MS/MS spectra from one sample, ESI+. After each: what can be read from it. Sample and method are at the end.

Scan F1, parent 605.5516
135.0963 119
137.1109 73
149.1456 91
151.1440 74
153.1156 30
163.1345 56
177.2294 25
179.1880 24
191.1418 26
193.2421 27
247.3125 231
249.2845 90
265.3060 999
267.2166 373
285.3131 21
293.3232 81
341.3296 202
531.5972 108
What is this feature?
Tentative composition C39H73O4+. This scan alone may not settle the call. Much of the strong signal is not assigned to this ion. tR 1466 s.

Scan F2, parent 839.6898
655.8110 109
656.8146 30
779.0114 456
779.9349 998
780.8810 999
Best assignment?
Tentative composition C47H95N2NaO6P+. What was isolated is the M+2 isotope of that ion. tR 1468 s.

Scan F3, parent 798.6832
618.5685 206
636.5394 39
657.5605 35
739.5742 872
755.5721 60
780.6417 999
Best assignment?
Tentative composition C47H92NO8+. This scan alone may not settle the call. tR 1453 s.

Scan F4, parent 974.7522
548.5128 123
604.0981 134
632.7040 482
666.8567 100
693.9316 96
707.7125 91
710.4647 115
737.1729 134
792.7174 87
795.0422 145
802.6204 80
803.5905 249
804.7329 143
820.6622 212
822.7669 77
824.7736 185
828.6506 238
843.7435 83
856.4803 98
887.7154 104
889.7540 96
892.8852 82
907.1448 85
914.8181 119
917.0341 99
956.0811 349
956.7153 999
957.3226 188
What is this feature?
Tentative composition C54H104NO13+. This scan alone may not settle the call. tR 1450 s.

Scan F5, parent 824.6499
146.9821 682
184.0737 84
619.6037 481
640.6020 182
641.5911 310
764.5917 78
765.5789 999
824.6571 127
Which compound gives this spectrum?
Tentative composition C46H92NNaO7P+. Class: Glycerophospholipids. Confidence 0.64. tR 1448 s.
Annotated peaks: 824.6571 precursor; 765.5789 C43H83NaO7P+ (loss of C3H9N); 640.6020 C41H79NNaO2+ (loss of C5H13O5P); 619.6037 C41H79O3+; 146.9821 C2H5NaO4P+

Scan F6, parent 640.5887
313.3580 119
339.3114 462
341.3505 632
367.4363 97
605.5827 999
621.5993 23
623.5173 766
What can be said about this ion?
Tentative composition C39H78NO5+. This scan alone may not settle the call. Much of the strong signal is not assigned to this ion. tR 1466 s.

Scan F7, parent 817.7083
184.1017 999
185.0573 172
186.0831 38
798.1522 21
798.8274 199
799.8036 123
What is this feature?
Tentatively the lipid SM 42:1;O2 (C47H95N2O6P, [M+H]+). What was isolated is the M+2 isotope of that ion. Confidence 0.53. tR 1465 s.

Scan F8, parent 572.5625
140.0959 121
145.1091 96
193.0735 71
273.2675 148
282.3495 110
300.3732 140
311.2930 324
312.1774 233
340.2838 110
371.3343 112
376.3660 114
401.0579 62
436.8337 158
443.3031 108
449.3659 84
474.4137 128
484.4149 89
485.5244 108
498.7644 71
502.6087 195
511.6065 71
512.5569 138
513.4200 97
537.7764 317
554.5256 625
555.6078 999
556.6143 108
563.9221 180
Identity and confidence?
Tentative composition C35H74NO4+. This scan alone may not settle the call. tR 1471 s.

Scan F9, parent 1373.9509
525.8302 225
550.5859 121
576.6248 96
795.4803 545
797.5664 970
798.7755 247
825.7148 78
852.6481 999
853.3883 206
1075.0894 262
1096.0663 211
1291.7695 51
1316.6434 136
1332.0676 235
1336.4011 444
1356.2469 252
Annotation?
Tentative composition C75H139O17P2+. Another ion of the same compound would help confirm this. Much of the strong signal is not assigned to this ion. tR 1482 s.

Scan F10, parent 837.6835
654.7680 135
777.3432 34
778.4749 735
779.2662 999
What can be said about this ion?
Composition C47H95N2NaO6P+; not identified further. This scan alone may not settle the call. Much of the strong signal is not assigned to this ion. tR 1464 s.

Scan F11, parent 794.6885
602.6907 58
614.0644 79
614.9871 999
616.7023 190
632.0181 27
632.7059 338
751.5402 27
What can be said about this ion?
Composition C48H92NO7+; not identified further. This scan alone may not settle the call. Much of the strong signal is not assigned to this ion. tR 1475 s.

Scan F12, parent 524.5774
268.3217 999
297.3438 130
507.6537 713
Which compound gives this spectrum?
Tentative composition C35H74NO+. This scan alone may not settle the call. tR 1469 s.

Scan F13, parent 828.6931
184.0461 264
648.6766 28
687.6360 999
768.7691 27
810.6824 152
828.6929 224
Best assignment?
Tentative composition C48H94NO9+. This scan alone may not settle the call. tR 1462 s.

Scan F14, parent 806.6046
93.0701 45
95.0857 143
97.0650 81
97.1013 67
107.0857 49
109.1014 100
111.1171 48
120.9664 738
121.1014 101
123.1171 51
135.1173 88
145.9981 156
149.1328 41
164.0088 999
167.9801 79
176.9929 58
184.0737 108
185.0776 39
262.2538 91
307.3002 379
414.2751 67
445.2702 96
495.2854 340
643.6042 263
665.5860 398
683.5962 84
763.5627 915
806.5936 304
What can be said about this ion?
Tentative composition C45H86NNaO7P+. Class: Glycerophospholipids. Confidence 0.65. tR 1457 s.
Annotated peaks: 763.5627 C43H81NaO7P+ (loss of C2H5N); 683.5962 C43H80NaO4+ (loss of C2H6NO3P); 643.6042 C43H79O3+ (loss of C2H7NNaO4P); 495.2854 C25H45NaO6P+; 445.2702 C21H43NaO6P+; 414.2751 C20H42NNaO4P+; 307.3002 C21H39O+; 262.2538 C18H32N+; 176.9929 C3H7NaO5P+; 164.0088 C2H8NNaO4P+; 149.1328 C11H17+; 145.9981 C2H6NNaO3P+; 135.1173 C10H15+; 123.1171 C9H15+; 121.1014 C9H13+; 111.1171 C8H15+; 109.1014 C8H13+; 107.0857 C8H11+; 97.1013 C7H13+; 97.0650 C6H9O+; 95.0857 C7H11+; 93.0701 C7H9+

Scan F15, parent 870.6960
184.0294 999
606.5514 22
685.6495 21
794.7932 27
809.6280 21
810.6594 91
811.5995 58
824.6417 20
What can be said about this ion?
Tentative composition C50H97NO8P+. Confidence 0.59. tR 1467 s.
Annotated peaks: 184.0294 C8H9O3P+•

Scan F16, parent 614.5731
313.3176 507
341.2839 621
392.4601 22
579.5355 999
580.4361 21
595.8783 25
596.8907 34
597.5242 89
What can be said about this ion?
Likely formula C37H72O5 ([M+NH4]+, ion C37H76NO5+). tR 1464 s.

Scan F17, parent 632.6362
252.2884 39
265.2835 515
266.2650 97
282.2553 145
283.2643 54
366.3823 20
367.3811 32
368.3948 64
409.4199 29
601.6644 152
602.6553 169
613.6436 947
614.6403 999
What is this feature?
Reads as inorganic or metal-containing ion. Confidence 0.80. tR 1477 s.

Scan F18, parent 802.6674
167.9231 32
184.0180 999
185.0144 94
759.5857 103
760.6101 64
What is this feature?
Composition C46H93NO7P+; not identified further. This scan alone may not settle the call. tR 1446 s.

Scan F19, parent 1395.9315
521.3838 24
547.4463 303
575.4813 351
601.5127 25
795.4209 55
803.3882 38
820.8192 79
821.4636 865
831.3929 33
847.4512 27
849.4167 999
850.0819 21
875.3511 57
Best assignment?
Tentative composition C75H138NaO17P2+. This scan alone may not settle the call. Much of the strong signal is not assigned to this ion. tR 1480 s.

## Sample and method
Organism or sample type: Homo sapiens
Instrument: LTQ Orbitrap Velos
Study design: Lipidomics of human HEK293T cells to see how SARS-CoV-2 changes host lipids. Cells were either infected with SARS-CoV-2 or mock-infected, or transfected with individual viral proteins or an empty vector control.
This injection: time: 48 h; strain: HEK293T; treatment: empty vector control (PLVX); material: cells
Title: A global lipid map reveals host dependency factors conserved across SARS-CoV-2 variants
